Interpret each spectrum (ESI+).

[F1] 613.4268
**large, 25-100%** 67.0513	79.0508	81.0681	91.0510	93.0670	95.0851 [C7H11+]	107.0822	109.1008 [C8H13+]	119.0854 [C9H11+]	121.1010 [C9H13+]	133.1009 [C10H13+]	135.1172 [C10H15+]	145.1003 [C11H13+]	147.1158 [C11H15+]	149.1302	159.1185	161.1326 [C12H17+]	173.1335 [C13H17+]
ID: Ion formula probably C41H57O4+. (p = 0.72). Observed at 6.2 min.

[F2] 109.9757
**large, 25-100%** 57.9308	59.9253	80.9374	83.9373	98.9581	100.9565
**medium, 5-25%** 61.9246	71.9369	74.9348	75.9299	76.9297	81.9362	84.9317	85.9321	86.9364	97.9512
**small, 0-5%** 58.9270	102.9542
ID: Reads as inorganic or metal-containing ion. (p = 0.80). Observed at 12.7 min.

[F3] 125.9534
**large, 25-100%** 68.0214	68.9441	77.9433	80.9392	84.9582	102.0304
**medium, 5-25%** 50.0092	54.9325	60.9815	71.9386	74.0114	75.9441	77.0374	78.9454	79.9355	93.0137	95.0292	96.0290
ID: Reads as inorganic or metal-containing ion. This scan alone may not settle the call. (p = 0.78). Observed at 12.8 min.

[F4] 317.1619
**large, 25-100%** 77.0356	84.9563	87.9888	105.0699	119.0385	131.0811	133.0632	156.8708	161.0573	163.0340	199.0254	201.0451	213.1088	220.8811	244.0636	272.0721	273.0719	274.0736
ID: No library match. Formula: undetermined. Observed at 5.1 min.

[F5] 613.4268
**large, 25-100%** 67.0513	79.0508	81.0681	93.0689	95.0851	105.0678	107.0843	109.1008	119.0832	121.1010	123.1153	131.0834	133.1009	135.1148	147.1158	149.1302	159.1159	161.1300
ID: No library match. Formula candidates: C32H62NaO9+ (score 0.10, explains 92%). Observed at 6.6 min.

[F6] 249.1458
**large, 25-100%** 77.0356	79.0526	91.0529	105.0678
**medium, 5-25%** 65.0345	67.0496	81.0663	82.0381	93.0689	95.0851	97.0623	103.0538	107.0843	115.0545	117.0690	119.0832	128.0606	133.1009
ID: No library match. Formula: undetermined. Observed at 5.0 min.

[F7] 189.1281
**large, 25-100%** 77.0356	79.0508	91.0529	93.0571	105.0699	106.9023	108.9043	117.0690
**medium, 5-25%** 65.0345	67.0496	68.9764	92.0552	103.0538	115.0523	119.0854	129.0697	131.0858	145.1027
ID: Ion formula probably C13H17O+. This scan alone may not settle the call. Some main peaks are unassigned, so the spectrum may be mixed. Observed at 5.0 min.

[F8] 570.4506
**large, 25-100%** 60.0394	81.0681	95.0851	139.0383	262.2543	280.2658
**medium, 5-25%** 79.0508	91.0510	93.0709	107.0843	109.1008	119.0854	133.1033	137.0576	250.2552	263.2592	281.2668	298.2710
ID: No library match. Formula: undetermined. Observed at 6.2 min.

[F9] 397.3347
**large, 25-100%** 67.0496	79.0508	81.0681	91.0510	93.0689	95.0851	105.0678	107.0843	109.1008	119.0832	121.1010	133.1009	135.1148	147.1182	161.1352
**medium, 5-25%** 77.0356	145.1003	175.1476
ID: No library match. Formula: undetermined. Observed at 6.9 min.

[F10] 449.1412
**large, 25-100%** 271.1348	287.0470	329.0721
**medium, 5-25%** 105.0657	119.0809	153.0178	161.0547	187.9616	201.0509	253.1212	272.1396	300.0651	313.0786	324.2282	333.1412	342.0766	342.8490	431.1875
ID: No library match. Formula: undetermined. Observed at 4.8 min.

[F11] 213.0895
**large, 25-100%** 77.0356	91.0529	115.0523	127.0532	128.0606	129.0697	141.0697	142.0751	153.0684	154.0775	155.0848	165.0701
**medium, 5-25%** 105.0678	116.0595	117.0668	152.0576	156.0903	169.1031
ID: Ion formula probably C14H13O2+. Observed at 4.7 min.

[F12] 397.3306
**large, 25-100%** 67.0496	79.0508	81.0681	91.0529 [C7H7+]	93.0689 [C7H9+]	95.0831	105.0699 [C8H9+]	107.0843 [C8H11+]	109.1008 [C8H13+]	119.0832	121.0987	133.0986	135.1148	147.1158 [C11H15+]	161.1326 [C12H17+]
**medium, 5-25%** 69.0648	77.0374 [C6H5+]	149.1327 [C11H17+]
ID: Ion formula probably C24H45O4+. The call may need more than this one scan. (p = 0.57). Observed at 6.9 min.

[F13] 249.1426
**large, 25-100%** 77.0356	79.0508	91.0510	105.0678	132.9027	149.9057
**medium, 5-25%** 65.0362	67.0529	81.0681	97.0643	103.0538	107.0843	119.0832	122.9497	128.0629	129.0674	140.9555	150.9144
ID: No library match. Formula: undetermined. Observed at 5.3 min.

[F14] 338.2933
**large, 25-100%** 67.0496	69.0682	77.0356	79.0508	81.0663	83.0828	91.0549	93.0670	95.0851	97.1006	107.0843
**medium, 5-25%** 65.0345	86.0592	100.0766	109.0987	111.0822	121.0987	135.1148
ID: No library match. Formula: undetermined. Observed at 6.5 min.

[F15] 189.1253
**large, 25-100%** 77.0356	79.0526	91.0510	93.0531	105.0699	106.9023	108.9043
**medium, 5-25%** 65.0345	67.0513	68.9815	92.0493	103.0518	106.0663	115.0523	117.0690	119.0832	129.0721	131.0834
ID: Ion formula probably C13H17O+. This scan alone may not settle the call. Some main peaks are unassigned, so the spectrum may be mixed. Observed at 5.0 min.

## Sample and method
Organism: Tasmannia piperita
MS platform: Xevo G2 XS Tof
Preparation in this study: Plant extract analysed by UPLC-QTOF (Xevo G2 XS) in data-dependent acquisition mode.
Material: plant extract
Data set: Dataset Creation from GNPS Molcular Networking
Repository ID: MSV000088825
